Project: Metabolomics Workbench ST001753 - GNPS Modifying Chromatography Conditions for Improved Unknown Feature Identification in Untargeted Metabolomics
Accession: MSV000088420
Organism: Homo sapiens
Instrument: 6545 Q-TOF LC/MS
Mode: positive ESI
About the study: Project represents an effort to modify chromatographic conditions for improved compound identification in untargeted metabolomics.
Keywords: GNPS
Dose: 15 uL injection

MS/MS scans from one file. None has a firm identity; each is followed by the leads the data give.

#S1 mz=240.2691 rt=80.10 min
41.0381 (5) "C3H5+"
43.0555 (5)
44.0498 (10) "C2H6N+"
44.0566 (10)
51.9402 (15)
55.0548 (100) "C4H7+"
55.9446 (12)
57.0343 (14)
57.0709 (7)
69.0704 (54) "C5H9+"
71.0860 (35) "C5H11+"
72.9363 (9)
83.0855 (44) "C6H11+"
85.1006 (21) "C6H13+"
95.0868 (8)
97.1022 (20)
112.9891 (5)
121.1019 (7)
124.9966 (14)
135.9968 (6)
157.1012 (13)
158.9729 (5)
167.0332 (6)
170.9961 (7)
179.9832 (5)
185.0040 (5)
225.0670 (5)
240.2678 (61) "C16H34N+ precursor"
Result: C16H34N+; most likely C16H33N as [M+H]+. No structure assigned. Estimated probability 0.81.
Ranked candidates for C16H33N [M+H]+: CCCCCCCC1CCC(CCCCC)N1 (in silico) (5%); haliclorensin C, CC1CCCCCCCCCCCCCNC1 (4%); CCCCCCCCC1CCC(CCCC)N1 (in silico) (3%); something else (88%)

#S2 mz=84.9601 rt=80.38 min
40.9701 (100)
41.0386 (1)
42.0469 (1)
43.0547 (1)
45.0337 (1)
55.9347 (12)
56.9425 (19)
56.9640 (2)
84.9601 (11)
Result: Likely inorganic or metal-containing ion. Estimated probability 0.80.

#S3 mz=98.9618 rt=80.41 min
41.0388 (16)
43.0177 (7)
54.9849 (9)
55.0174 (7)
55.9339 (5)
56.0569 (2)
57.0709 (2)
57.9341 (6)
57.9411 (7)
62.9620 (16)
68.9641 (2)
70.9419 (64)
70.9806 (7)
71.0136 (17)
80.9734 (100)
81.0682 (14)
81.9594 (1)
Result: Likely inorganic or metal-containing ion. Estimated probability 0.80.

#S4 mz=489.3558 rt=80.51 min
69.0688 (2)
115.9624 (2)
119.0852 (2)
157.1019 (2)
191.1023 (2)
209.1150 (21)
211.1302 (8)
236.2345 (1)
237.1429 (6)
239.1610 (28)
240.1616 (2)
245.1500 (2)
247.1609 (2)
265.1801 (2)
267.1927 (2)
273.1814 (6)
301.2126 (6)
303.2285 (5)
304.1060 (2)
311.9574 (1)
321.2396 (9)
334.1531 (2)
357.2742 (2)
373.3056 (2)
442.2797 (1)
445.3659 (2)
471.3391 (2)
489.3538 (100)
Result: Tentative formulas, best first: C28H50NaO5+ (score 0.09, explains 68%). By mass alone: 119.0852 C9H11+.

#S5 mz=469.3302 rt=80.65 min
69.0705 (2) "C5H9+"
71.0858 (2) "C5H11+"
81.0702 (3) "C6H9+"
83.0865 (2)
85.0281 (3) "C4H5O2+"
95.0852 (2) "C7H11+"
97.1006 (4) "C7H13+"
109.1008 (2) "C8H13+"
135.1161 (3) "C10H15+"
147.1163 (2) "C11H15+"
151.1121 (2) "C10H15O+"
153.1281 (5) "C10H17O+"
171.1389 (2)
179.1429 (2) "C12H19O+"
207.1744 (2) "C14H23O+"
245.1502 (4) "C14H22NaO2+"
245.2258 (2) "C18H29+"
246.1583 (16)
247.1629 (2)
263.2372 (2) "C18H31O+"
291.2315 (5) "C19H31O2+"
317.2807 (2) "C20H38NaO+"
397.3432 (4) "C26H46NaO+ (loss of C2O3)"
405.3740 (2)
415.3567 (16)
416.3566 (2)
433.3703 (3)
469.3278 (100) "C28H46NaO4+ precursor"
Result: Ion formula probably C28H46NaO4+. This ion alone may not settle the call. Estimated probability 0.90.

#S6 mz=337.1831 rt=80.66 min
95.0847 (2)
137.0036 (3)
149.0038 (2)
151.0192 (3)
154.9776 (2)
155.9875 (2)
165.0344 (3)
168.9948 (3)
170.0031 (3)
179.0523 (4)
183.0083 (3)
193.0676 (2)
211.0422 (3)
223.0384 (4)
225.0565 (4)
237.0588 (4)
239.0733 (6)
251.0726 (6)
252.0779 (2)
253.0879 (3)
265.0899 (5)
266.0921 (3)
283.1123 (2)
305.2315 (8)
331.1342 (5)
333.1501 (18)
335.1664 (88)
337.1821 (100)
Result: Reads as iron adduct ion (FeC18H33O2+). Estimated probability 0.80.

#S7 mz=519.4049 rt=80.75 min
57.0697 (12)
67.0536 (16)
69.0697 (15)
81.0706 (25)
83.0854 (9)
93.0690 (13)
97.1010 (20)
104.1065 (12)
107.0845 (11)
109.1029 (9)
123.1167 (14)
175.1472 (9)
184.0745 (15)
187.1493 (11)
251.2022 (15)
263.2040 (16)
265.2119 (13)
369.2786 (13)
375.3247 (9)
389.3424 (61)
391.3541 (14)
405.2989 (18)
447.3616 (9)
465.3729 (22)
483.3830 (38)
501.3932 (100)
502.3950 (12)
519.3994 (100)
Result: Precursor loses H2O to 501.3932, 2 H2O to 483.3830, 3 H2O to 465.3729. By mass alone: 123.1167 C9H15+, 104.1065 C5H14NO+, 97.1010 C7H13+, 83.0854 C6H11+, 69.0697 C5H9+, 67.0536 C5H7+, 57.0697 C4H9+.

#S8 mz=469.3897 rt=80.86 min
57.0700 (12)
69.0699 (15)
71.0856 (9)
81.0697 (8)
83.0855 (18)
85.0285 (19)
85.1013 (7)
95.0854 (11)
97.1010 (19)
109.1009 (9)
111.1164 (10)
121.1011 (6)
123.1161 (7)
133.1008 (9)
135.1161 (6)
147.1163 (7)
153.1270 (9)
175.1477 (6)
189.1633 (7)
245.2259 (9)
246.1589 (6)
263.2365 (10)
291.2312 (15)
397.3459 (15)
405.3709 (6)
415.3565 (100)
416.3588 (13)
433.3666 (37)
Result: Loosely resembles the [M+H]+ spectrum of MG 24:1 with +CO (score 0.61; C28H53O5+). Tentative formulas, best first: C28H53O5+ (score 0.88, explains 90%). Top candidate: [M+H]+ of C28H52O5. If C28H53O5+: assigned ions: 433.3666 C28H49O3+, 415.3565 C28H47O2+, 405.3709 C27H49O2+, 397.3459 C28H45O+, 263.2365 C18H31O+, 245.2259 C18H29+, 189.1633 C14H21+, 175.1477 C13H19+, 153.1270 C10H17O+, 147.1163 C11H15+, 135.1161 C10H15+, 133.1008 C10H13+, 123.1161 C9H15+, 121.1011 C9H13+, 111.1164 C8H15+, 109.1009 C8H13+, 97.1010 C7H13+, 95.0854 C7H11+, 85.1013 C6H13+, 85.0285 C4H5O2+, 83.0855 C6H11+, 81.0697 C6H9+, 71.0856 C5H11+, 69.0699 C5H9+, 57.0700 C4H9+. Precursor loses 2 H2O to 433.3666, 3 H2O to 415.3565.

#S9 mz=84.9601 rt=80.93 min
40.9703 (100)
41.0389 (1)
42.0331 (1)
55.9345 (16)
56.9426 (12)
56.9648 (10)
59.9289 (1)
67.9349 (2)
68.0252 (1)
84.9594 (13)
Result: Likely inorganic or metal-containing ion. Estimated probability 0.80.

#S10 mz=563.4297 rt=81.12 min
247.1668 (10) "C14H24NaO2+"
339.2501 (98) "C18H36NaO4+"
340.2534 (9)
563.4268 (100) "C32H60NaO6+ precursor"
Result: Ion formula probably C32H60NaO6+. Estimated probability 0.59.

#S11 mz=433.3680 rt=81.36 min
55.0542 (22) "C4H7+"
57.0701 (24) "C4H9+"
71.0856 (27) "C5H11+"
81.0698 (11) "C6H9+"
83.0862 (33) "C6H11+"
85.0281 (10) "C4H5O2+"
85.1014 (13) "C6H13+"
93.0701 (14) "C7H9+"
95.0850 (14) "C7H11+"
109.1006 (14) "C8H13+"
111.1173 (12) "C8H15+"
119.0851 (15) "C9H11+"
123.1182 (13)
139.1118 (11) "C9H15O+"
145.1015 (23) "C11H13+"
151.1468 (14)
159.1160 (11) "C12H15+"
166.0484 (22)
167.0496 (12)
177.1272 (13) "C12H17O+"
229.1957 (13) "C17H25+"
235.1743 (9)
275.2725 (14) "C20H35+"
287.2722 (11) "C21H35+"
387.3399 (13)
397.3413 (12)
415.3576 (100) "C28H47O2+ (loss of H2O)"
433.3648 (51) "C28H49O3+ precursor"
Result: Ion formula probably C28H49O3+. Estimated probability 0.87.

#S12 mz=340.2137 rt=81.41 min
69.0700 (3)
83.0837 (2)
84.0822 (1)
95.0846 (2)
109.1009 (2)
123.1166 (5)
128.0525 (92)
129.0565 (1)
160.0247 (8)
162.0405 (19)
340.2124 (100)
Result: Tentative formulas, best first: C19H34NS2+ (score 0.75, explains 82%). Top candidate: [M+H]+ of C19H33NS2. If C19H34NS2+: assigned ions: 162.0405 C6H12NS2+, 160.0247 C6H10NS2+, 128.0525 C6H10NS+, 123.1166 C9H15+.

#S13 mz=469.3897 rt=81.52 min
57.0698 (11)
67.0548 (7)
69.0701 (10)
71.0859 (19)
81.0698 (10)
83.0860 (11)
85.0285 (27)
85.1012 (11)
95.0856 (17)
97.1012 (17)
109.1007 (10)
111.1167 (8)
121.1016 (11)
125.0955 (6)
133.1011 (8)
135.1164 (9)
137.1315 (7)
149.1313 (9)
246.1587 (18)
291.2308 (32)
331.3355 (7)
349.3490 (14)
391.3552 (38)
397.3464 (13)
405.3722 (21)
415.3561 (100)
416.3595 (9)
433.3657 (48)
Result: Tentative formulas, best first: C28H53O5+ (score 0.81, explains 85%). Top candidate: [M+H]+ of C28H52O5. If C28H53O5+: main product ions: 433.3657 C28H49O3+, 415.3561 C28H47O2+, 405.3722 C27H49O2+, 397.3464 C28H45O+, 391.3552 C26H47O2+, 331.3355 C24H43+, 137.1315 C10H17+, 135.1164 C10H15+, 133.1011 C10H13+, 125.0955 C8H13O+, 121.1016 C9H13+, 111.1167 C8H15+, 109.1007 C8H13+, 97.1012 C7H13+, 95.0856 C7H11+, 85.1012 C6H13+, 85.0285 C4H5O2+, 83.0860 C6H11+, 81.0698 C6H9+, 71.0859 C5H11+, 69.0701 C5H9+, 67.0548 C5H7+, 57.0698 C4H9+. Precursor loses 3 H2O to 415.3561, CH2O2 + H2O to 405.3722.

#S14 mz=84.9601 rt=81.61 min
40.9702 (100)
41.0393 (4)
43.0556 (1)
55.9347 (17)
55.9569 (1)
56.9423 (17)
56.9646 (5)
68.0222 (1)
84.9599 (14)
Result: Likely inorganic or metal-containing ion. Estimated probability 0.80.

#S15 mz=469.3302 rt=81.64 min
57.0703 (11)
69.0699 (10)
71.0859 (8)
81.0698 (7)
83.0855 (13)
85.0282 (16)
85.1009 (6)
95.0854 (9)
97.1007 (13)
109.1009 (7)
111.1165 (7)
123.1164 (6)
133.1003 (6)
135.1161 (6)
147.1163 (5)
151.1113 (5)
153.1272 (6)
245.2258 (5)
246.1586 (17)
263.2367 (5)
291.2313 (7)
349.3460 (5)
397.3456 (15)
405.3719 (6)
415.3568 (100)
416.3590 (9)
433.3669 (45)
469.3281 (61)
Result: Ion formula probably C28H46NaO4+. This ion alone may not settle the call.

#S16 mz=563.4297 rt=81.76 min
247.1660 (3)
339.2506 (100) "C18H36NaO4+"
340.2534 (8)
563.4282 (91) "C32H60NaO6+ precursor"
Result: Ion formula probably C32H60NaO6+. Estimated probability 0.59.

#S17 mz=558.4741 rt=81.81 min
57.0698 (9) "C4H9+"
69.0702 (5) "C5H9+"
71.0862 (3)
81.0704 (4)
83.0859 (10) "C6H11+"
95.0857 (3)
97.1014 (16) "C7H13+"
109.1007 (5) "C8H13+"
111.1160 (7) "C8H15+"
123.1176 (5) "C9H15+"
125.1330 (4) "C9H17+"
141.1285 (4)
165.1277 (4)
165.1642 (3)
167.1428 (3)
171.1380 (3)
179.1428 (4)
185.1525 (3)
189.1646 (3)
193.1589 (3)
199.1678 (3)
207.1750 (4) "C14H23O+"
245.2253 (14) "C18H29+"
253.2516 (4)
263.2368 (24) "C18H31O+"
281.2477 (100) "C18H33O2+"
282.2522 (7)
299.2576 (5) "C18H35O3+"
Result: C32H64NO6+; most likely C32H60O6 as [M+NH4]+. No structure assigned. Estimated probability 0.78.

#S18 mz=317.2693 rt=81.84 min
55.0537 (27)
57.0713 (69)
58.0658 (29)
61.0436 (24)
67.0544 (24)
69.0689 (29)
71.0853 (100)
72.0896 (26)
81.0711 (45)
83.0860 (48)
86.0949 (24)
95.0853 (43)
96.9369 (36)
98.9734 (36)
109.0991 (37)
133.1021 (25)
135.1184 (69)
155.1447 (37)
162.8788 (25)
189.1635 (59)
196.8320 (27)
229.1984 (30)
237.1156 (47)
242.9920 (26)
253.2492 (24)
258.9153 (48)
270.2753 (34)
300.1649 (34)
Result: By mass alone: 95.0853 C7H11+, 83.0860 C6H11+, 71.0853 C5H11+, 67.0544 C5H7+, 55.0537 C4H7+.

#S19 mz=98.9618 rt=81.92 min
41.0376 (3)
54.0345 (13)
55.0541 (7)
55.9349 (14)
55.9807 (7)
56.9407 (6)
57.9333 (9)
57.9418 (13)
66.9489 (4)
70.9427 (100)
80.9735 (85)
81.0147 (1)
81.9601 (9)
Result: Likely inorganic or metal-containing ion. Estimated probability 0.80.
